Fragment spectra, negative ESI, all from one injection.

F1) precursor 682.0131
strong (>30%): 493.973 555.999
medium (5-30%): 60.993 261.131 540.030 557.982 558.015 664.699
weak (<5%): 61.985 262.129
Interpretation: Tentative formulas, best first: C18H21NO25P- 0.21. The spectrum may be mixed. It comes off at 575 s.

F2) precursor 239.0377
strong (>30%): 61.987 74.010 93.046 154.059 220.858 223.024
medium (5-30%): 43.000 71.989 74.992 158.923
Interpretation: No annotation. It comes off at 580 s.

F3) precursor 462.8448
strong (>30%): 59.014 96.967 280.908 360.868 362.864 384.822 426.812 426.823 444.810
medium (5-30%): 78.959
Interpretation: Reads as inorganic or metal-containing ion. Confidence 0.65. It comes off at 581 s.

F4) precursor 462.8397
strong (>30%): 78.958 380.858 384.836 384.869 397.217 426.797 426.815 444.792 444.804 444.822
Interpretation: Reads as inorganic or metal-containing ion. Confidence 0.65. The spectrum may be mixed. It comes off at 584 s.

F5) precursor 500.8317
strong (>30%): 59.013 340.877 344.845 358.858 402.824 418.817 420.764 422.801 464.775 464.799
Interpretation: Reads as inorganic or metal-containing ion. Confidence 0.65. It comes off at 584 s.

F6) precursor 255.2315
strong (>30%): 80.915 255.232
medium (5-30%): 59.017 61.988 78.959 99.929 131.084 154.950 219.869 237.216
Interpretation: The ion is C16H31O2-. A better scan would help confirm this. Some main peaks are unassigned, so the spectrum may be mixed. It comes off at 586 s.

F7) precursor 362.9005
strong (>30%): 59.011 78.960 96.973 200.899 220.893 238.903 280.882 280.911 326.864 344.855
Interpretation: Reads as inorganic or metal-containing ion. Confidence 0.65. The spectrum may be mixed. It comes off at 586 s.

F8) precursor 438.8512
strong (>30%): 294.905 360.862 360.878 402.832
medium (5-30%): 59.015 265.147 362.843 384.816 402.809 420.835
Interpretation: Reads as inorganic or metal-containing ion. Confidence 0.65. It comes off at 587 s.

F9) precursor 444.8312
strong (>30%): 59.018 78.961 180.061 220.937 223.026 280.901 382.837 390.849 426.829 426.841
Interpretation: Reads as inorganic or metal-containing ion. Confidence 0.65. It comes off at 587 s.

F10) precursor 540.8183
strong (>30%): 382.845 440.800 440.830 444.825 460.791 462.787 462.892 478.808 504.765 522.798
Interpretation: Reads as inorganic or metal-containing ion. Confidence 0.65. The spectrum may be mixed. It comes off at 587 s.

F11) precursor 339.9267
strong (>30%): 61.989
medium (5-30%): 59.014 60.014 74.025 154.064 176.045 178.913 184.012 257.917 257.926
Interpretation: By mass alone: 74.025 C2H4NO2-, 59.014 C2H3O2-. The spectrum may be mixed. It comes off at 591 s.

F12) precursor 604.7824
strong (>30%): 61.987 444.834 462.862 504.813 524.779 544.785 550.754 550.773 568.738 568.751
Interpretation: Reads as inorganic or metal-containing ion. Confidence 0.65. The spectrum may be mixed. It comes off at 591 s.

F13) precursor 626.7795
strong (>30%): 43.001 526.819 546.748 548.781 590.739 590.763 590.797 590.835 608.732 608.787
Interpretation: Reads as inorganic or metal-containing ion. Confidence 0.65. It comes off at 592 s.

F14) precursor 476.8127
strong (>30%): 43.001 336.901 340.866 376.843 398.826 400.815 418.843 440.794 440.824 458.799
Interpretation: Reads as inorganic or metal-containing ion. Confidence 0.65. The spectrum may be mixed. It comes off at 594 s.

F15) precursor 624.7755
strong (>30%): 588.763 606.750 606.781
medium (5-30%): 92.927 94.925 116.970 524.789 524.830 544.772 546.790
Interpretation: Reads as inorganic or metal-containing ion. Confidence 0.65. The spectrum may be mixed. It comes off at 594 s.

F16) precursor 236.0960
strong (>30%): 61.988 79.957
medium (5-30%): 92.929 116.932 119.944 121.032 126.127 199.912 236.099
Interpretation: Tentative formulas, best first: C9H18NO4S- 0.69. Assuming C9H18NO4S-: main product ions: 126.127 C8H16N-, 121.032 C4H9O2S-. It comes off at 617 s.

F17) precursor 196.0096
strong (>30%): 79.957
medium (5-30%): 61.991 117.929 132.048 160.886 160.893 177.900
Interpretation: Reads as inorganic or metal-containing ion. Confidence 0.65. It comes off at 621 s.

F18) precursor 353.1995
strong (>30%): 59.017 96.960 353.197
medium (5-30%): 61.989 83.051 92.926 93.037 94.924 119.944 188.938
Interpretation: Ion formula probably C16H33O6S-. This ion alone may not settle the call. The spectrum may be mixed. It comes off at 621 s.

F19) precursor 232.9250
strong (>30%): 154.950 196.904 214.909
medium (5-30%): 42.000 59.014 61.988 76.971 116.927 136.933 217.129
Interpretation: Reads as inorganic or metal-containing ion. Confidence 0.80. The spectrum may be mixed. It comes off at 623 s.

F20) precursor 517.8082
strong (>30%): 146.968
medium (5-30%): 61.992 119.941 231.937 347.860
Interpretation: Reads as inorganic or metal-containing ion. Confidence 0.65. It comes off at 649 s.

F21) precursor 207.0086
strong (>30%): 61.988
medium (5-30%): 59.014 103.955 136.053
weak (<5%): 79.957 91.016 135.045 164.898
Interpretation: Tentative formulas, best first: C5H7N2O5S- 0.10. By mass alone: 59.014 C2H3O2-. It comes off at 664 s.

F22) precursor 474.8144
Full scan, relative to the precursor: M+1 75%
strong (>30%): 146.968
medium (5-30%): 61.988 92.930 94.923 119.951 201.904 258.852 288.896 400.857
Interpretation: Reads as inorganic or metal-containing ion. Confidence 0.65. It comes off at 669 s.

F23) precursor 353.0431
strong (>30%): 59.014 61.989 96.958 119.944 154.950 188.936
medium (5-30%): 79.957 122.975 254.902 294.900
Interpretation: By mass alone: 59.014 C2H3O2-. It comes off at 673 s.

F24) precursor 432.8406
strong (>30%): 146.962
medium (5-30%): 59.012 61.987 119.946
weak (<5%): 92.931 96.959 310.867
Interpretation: Reads as inorganic or metal-containing ion. Confidence 0.65. The spectrum may be mixed. It comes off at 688 s.

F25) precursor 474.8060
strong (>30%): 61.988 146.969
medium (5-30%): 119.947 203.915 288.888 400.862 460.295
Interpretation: Reads as inorganic or metal-containing ion. Confidence 0.65. It comes off at 690 s.

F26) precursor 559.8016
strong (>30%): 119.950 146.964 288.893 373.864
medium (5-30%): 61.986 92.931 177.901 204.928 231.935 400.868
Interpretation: Reads as inorganic or metal-containing ion. Confidence 0.65. It comes off at 694 s.

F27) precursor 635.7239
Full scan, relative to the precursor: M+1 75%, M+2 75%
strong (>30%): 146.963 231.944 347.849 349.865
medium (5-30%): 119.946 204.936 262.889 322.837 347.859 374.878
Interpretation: Reads as inorganic or metal-containing ion. Confidence 0.65. It comes off at 702 s.

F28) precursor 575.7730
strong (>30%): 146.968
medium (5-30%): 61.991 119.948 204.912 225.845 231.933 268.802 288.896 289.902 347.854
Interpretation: Reads as inorganic or metal-containing ion. Confidence 0.65. It comes off at 704 s.

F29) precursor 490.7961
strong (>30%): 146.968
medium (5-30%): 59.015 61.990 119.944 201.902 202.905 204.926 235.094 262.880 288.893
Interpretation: Reads as inorganic or metal-containing ion. Confidence 0.65. It comes off at 707 s.

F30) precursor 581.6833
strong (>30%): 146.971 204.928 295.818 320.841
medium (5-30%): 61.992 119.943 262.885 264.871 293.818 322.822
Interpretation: Reads as inorganic or metal-containing ion. Confidence 0.65. It comes off at 717 s.

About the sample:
Organism: Homo sapiens
Acquired on: ABI Sciex 6600 TripleTOF
Strain: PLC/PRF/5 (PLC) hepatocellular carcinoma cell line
Genotype: circLARP2 knockout
Material: Cultured cells
Sample: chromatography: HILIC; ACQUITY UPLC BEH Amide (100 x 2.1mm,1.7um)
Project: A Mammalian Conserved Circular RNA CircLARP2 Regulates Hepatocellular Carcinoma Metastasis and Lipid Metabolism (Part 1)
